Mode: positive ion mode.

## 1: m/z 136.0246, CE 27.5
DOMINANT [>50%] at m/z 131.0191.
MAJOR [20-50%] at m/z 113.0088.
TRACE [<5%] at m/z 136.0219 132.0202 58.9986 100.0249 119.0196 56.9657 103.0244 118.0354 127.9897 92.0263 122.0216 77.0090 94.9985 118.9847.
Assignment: Reads as magnesium adduct ion (MgC5H6NO2+). Estimated probability 0.58.

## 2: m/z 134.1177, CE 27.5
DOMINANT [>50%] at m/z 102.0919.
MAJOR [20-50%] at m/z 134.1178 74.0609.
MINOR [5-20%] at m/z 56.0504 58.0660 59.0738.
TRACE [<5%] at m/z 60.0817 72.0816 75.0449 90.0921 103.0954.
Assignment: Ion C6H16NO2+, likely [M]+ of C6H16NO2; structure open. Estimated probability 0.74.
Annotated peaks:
134.1178 precursor
102.0919 C5H12NO+ (loss of CH4O)
74.0609 C3H8NO+ (loss of C3H8O)
60.0817 C3H10N+ (loss of C3H6O2)
58.0660 C3H8N+ (loss of C3H8O2)
56.0504 C3H6N+ (loss of C3H10O2)
Chance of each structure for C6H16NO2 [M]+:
0.20 COC(O)C[N+](C)(C)C (in silico)
0.80 not listed

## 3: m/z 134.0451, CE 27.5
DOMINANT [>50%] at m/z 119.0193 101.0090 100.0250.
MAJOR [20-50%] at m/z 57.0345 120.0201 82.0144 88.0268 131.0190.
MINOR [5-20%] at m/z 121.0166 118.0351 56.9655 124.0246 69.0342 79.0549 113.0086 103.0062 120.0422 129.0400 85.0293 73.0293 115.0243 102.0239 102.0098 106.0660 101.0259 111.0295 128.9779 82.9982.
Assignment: Low-mass fragments fit 69.0342 C4H5O+.

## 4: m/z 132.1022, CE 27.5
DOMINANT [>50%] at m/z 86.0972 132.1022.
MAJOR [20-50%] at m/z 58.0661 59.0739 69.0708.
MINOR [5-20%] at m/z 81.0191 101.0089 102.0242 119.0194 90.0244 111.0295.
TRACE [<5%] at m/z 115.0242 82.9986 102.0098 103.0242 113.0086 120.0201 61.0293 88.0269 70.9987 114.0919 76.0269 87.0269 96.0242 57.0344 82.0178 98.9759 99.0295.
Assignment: Tentative composition C6H14NO2+. This spectrum alone may not be enough to confirm it. Estimated probability 0.83.
Annotated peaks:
132.1022 precursor
86.0972 C5H12N+ (loss of CH2O2)
69.0708 C5H9+ (loss of CH5NO2)
58.0661 C3H8N+ (loss of C3H6O2)
Chance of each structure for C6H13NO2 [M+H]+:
0.18 Alanine betaine, CC(C(=O)[O-])[N+](C)(C)C
0.04 Leucine, CC(C)CC(N)C(=O)O
0.04 Isoleucine, CCC(C)C(N)C(=O)O
0.74 not listed

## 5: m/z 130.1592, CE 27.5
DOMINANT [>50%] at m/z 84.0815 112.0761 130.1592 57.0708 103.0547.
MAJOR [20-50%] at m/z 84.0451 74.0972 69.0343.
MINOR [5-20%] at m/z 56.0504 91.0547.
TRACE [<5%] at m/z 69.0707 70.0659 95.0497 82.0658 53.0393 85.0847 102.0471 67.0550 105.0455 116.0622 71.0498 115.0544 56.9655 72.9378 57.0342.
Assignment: Ion formula C8H20N+; adduct and structure open. Some main peaks are unassigned, so the spectrum may be mixed.

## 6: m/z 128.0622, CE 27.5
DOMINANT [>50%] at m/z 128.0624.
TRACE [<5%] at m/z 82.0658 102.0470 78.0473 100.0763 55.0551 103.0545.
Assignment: Unknown.

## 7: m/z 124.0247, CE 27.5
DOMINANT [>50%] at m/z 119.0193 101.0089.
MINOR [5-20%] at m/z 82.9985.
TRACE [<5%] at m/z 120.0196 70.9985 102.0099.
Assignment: Reads as magnesium adduct ion (MgC4H6NO2+). Estimated probability 0.91.

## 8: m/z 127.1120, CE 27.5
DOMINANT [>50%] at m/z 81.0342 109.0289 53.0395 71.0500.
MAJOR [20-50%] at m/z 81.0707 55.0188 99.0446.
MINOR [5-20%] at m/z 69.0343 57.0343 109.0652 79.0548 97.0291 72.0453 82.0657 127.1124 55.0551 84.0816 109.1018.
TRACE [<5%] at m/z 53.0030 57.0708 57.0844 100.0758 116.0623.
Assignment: Ion C8H15O+, likely [M+H]+ of C8H14O; structure open. Estimated probability 0.78.
Annotated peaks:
127.1124 precursor
109.1018 C8H13+ (loss of H2O)
81.0707 C6H9+ (loss of C2H6O)
79.0548 C6H7+ (loss of C2H8O)
71.0500 C4H7O+ (loss of C4H8)
69.0343 C4H5O+ (loss of C4H10)
57.0708 C4H9+ (loss of C4H6O)
57.0343 C3H5O+ (loss of C5H10)
55.0551 C4H7+ (loss of C4H8O)
55.0188 C3H3O+ (loss of C5H12)
53.0395 C4H5+ (loss of C4H10O)

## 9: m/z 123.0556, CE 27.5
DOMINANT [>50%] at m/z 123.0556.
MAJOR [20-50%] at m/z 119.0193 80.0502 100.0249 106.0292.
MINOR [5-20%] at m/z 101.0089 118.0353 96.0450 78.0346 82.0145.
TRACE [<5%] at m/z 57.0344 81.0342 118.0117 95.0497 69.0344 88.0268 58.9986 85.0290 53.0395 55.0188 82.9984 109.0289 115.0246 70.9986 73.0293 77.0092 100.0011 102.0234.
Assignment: Likely Nicotinamide, NC(=O)c1cccnc1 (C6H6N2O, [M+H]+).

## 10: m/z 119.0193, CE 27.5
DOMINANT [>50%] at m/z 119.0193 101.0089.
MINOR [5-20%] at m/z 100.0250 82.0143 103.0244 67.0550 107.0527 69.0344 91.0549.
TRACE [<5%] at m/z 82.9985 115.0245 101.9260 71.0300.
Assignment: Reads as magnesium adduct ion (MgC2H7O4+). Estimated probability 0.60.

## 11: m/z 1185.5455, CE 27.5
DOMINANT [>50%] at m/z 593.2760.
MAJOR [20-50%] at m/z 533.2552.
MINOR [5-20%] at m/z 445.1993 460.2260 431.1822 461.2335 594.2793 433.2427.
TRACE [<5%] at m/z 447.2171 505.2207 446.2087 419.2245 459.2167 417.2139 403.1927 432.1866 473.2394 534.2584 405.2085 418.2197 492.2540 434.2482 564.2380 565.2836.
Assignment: Tentative composition C70H73N8O10+. Some main peaks are unassigned, so the spectrum may be mixed.

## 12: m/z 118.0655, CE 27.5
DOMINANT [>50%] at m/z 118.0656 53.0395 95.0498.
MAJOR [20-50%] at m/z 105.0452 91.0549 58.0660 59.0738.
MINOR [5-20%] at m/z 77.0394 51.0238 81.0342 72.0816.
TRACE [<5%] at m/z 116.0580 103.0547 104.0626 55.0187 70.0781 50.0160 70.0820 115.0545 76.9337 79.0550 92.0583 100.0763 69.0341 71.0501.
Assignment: Tentative composition C8H8N+.

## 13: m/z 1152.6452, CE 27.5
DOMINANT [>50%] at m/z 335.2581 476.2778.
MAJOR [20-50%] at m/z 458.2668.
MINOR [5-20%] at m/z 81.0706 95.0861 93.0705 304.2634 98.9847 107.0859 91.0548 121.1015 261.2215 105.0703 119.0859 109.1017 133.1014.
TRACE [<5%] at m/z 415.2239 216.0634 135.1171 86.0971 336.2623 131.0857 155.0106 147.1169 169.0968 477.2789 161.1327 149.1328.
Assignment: Low-mass fragments fit 133.1014 C10H13+, 121.1015 C9H13+, 119.0859 C9H11+, 109.1017 C8H13+, 107.0859 C8H11+, 105.0703 C8H9+, 95.0861 C7H11+, 93.0705 C7H9+, 91.0548 C7H7+, 81.0706 C6H9+.

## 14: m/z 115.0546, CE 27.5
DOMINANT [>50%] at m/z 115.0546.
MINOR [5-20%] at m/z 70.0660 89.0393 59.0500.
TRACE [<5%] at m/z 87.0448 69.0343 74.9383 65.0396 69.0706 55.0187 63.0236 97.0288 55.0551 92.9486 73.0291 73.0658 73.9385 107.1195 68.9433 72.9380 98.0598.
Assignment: Low-mass fragments fit 89.0393 C7H5+, 63.0236 C5H3+.

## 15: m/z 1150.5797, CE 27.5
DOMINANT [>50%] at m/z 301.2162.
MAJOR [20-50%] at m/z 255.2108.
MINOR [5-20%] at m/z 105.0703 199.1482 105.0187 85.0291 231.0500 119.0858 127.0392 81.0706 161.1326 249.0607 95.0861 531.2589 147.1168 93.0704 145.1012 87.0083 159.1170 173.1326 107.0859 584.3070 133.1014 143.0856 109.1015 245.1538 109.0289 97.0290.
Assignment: Low-mass fragments fit 173.1326 C13H17+, 161.1326 C12H17+, 159.1170 C12H15+, 147.1168 C11H15+, 145.1012 C11H13+, 143.0856 C11H11+, 133.1014 C10H13+, 127.0392 C6H7O3+, 119.0858 C9H11+, 109.1015 C8H13+, 109.0289 C6H5O2+, 107.0859 C8H11+, 105.0703 C8H9+, 105.0187 C3H5O4+, 97.0290 C5H5O2+, 95.0861 C7H11+, 93.0704 C7H9+, 87.0083 C3H3O3+, 85.0291 C4H5O2+, 81.0706 C6H9+.

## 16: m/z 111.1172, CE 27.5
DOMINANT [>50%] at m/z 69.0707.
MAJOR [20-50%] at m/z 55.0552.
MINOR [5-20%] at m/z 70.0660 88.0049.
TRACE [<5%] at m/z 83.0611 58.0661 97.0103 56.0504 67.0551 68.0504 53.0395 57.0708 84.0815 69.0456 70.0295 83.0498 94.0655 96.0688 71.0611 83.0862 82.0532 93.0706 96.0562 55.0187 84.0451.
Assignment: Precursor loses C3H6 to 69.0707, C4H8 to 55.0552.

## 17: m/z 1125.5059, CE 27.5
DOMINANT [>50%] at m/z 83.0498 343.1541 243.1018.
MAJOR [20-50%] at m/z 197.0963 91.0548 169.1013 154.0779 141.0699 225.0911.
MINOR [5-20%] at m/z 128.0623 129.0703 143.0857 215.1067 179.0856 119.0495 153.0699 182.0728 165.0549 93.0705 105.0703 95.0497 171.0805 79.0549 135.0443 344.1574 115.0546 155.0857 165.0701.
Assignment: Low-mass fragments fit 171.0805 C12H11O+, 169.1013 C13H13+, 155.0857 C12H11+, 143.0857 C11H11+, 141.0699 C11H9+, 129.0703 C10H9+, 115.0546 C9H7+, 105.0703 C8H9+, 95.0497 C6H7O+, 93.0705 C7H9+, 91.0548 C7H7+, 83.0498 C5H7O+, 79.0549 C6H7+.

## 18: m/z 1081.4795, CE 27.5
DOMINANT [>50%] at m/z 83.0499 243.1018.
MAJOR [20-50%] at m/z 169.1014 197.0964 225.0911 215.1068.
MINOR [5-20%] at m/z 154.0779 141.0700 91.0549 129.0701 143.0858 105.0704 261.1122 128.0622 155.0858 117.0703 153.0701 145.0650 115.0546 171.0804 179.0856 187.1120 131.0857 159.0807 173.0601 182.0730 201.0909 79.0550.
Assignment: Tentative composition C60H73O18+. Estimated probability 0.57.
Annotated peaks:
261.1122 C15H17O4+
243.1018 C15H15O3+
225.0911 C15H13O2+
215.1068 C14H15O2+
201.0909 C13H13O2+
197.0964 C14H13O+
187.1120 C13H15O+
179.0856 C14H11+
173.0601 C11H9O2+
171.0804 C12H11O+
169.1014 C13H13+
159.0807 C11H11O+
155.0858 C12H11+
154.0779 C12H10+•
153.0701 C12H9+
145.0650 C10H9O+
143.0858 C11H11+
141.0700 C11H9+
131.0857 C10H11+
129.0701 C10H9+
128.0622 C10H8+•
117.0703 C9H9+
115.0546 C9H7+
105.0704 C8H9+
91.0549 C7H7+
83.0499 C5H7O+
79.0550 C6H7+

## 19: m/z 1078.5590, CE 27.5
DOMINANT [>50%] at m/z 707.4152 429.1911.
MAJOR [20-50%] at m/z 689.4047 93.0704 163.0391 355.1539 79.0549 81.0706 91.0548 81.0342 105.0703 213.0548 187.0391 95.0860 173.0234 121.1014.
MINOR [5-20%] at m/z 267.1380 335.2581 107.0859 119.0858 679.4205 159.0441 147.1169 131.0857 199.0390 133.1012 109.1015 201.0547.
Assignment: Low-mass fragments fit 147.1169 C11H15+, 133.1012 C10H13+, 131.0857 C10H11+, 121.1014 C9H13+, 119.0858 C9H11+, 109.1015 C8H13+, 107.0859 C8H11+, 105.0703 C8H9+, 95.0860 C7H11+, 93.0704 C7H9+, 91.0548 C7H7+, 81.0706 C6H9+, 81.0342 C5H5O+, 79.0549 C6H7+.

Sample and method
Study organism: Helianthus annuus
Mass spectrometer: Q Exactive
Study: Reference metabolome of Helianthus annuus, several tissues, redundant spectra removed
